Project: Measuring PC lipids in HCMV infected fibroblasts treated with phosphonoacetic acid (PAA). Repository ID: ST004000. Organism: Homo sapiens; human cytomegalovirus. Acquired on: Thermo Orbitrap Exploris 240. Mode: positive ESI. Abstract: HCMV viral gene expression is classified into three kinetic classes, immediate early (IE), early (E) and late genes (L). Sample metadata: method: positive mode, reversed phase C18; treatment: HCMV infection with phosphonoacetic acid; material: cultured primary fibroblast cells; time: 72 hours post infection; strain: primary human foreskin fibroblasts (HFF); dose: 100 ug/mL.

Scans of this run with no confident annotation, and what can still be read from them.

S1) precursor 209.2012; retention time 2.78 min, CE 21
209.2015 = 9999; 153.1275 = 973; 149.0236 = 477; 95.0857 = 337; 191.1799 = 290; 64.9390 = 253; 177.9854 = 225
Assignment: No confident formula. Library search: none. The spectrum may be mixed.

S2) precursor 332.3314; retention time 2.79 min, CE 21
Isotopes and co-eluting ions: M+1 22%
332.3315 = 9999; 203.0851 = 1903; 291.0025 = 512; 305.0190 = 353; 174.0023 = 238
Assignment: Ion formula C23H42N+; adduct and structure open. This scan alone may not settle the call.

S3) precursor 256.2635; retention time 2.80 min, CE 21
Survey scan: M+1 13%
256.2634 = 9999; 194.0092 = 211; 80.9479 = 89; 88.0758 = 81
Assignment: Ion formula C16H34NO+; adduct and structure open. This scan alone may not settle the call.

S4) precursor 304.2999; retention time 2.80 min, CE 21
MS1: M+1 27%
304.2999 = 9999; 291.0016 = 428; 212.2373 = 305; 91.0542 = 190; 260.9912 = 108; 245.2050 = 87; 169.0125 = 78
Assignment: Tentative composition C21H38N+.

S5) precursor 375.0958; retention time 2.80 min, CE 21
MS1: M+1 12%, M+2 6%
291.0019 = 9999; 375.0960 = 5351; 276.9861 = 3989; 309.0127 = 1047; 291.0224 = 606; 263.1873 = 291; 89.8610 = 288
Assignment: Tentative formulas, best first: C12H23O11S+ (64% of fragment height). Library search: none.

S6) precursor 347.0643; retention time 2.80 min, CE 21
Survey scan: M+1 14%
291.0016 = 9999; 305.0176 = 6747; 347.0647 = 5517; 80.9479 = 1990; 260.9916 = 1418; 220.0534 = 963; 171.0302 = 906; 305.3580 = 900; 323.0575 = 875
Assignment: Losses from the precursor: C3H6 to 305.0176, C4H8 to 291.0016. No confident formula. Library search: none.

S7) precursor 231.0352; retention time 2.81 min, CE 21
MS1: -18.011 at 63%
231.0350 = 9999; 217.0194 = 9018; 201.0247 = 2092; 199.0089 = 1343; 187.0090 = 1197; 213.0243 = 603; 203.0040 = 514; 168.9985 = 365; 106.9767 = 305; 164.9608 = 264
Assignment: Reads as metal adduct ion. (p = 0.51)

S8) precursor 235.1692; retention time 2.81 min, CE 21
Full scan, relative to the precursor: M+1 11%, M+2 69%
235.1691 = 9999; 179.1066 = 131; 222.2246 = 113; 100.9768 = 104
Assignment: Tentative composition C15H23O2+.

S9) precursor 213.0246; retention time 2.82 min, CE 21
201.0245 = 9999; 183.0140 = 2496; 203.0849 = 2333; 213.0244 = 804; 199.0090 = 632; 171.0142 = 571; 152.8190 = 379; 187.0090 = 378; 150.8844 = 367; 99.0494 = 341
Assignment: Losses from the precursor: CH2O to 183.0140. Tentative formulas, best first: C6H13O4S2+ (67% of fragment height); C9H10ClN2S+ (45% of fragment height). The first would be C6H12O4S2 as [M+H]+. Under C6H13O4S2+: fragments: 199.0090 C5H11O4S2+, 183.0140 C5H11O3S2+, 171.0142 C4H11O3S2+. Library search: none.

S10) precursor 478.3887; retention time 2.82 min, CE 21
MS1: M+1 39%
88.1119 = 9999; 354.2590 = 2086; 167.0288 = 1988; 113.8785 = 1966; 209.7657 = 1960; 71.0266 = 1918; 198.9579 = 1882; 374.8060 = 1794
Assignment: Tentative composition C29H52NO4+. This scan alone may not settle the call. Some main peaks are unassigned, so the spectrum may be mixed.

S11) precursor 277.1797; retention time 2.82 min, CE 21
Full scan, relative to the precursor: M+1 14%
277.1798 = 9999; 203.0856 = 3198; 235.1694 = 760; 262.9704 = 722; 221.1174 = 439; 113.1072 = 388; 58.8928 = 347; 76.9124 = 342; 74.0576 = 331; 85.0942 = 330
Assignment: Ion formula C17H25O3+; adduct and structure open. This scan alone may not settle the call.

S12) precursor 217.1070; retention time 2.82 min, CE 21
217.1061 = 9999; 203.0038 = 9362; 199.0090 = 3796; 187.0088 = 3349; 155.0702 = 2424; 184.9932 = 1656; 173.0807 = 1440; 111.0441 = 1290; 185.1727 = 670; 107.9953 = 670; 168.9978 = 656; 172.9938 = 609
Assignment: Tentative composition C10H17O5+. The call may need more than this one scan. The spectrum may be mixed.

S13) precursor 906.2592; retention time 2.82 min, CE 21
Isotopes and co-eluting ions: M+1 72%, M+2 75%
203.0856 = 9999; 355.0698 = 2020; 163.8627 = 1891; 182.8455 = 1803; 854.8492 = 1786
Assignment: Reads as siloxane background ion. This scan alone may not settle the call. (p = 0.93)

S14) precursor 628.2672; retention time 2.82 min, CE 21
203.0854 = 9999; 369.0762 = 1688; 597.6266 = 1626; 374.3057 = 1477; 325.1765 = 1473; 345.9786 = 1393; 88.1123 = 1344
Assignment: Tentative formulas, best first: C33H43NO9P+ (77% of fragment height). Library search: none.

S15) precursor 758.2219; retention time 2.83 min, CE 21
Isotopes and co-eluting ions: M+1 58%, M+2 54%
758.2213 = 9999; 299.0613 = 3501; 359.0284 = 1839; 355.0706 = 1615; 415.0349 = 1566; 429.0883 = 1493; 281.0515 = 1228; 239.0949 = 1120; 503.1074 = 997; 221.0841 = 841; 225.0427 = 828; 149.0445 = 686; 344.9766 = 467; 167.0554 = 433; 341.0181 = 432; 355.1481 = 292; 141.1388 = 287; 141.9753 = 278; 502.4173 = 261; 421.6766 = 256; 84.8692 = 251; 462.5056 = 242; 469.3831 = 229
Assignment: No confident formula. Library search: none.

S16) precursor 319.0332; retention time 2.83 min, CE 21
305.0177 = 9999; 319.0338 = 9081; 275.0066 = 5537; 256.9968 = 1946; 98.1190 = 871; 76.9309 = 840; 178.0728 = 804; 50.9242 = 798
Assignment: Tentative formulas, best first: C8H15O11S+ (66% of fragment height). Under C8H15O11S+: fragments: 305.0177 C7H13O11S+, 275.0066 C6H11O10S+, 256.9968 C6H9O9S+. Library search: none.

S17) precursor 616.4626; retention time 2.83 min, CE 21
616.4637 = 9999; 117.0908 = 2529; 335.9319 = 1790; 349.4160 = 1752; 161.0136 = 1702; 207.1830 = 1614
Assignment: Ion formula C30H66NO11+; adduct and structure open. This scan alone may not settle the call. The spectrum may be mixed.

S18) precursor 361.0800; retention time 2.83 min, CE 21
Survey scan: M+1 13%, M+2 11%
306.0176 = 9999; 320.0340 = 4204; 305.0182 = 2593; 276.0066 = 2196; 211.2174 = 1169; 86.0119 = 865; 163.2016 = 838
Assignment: Reads as metal adduct ion. This scan alone may not settle the call. (p = 0.74)

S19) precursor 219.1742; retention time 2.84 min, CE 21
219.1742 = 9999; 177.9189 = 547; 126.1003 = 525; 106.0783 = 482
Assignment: Tentative composition C15H23O+.
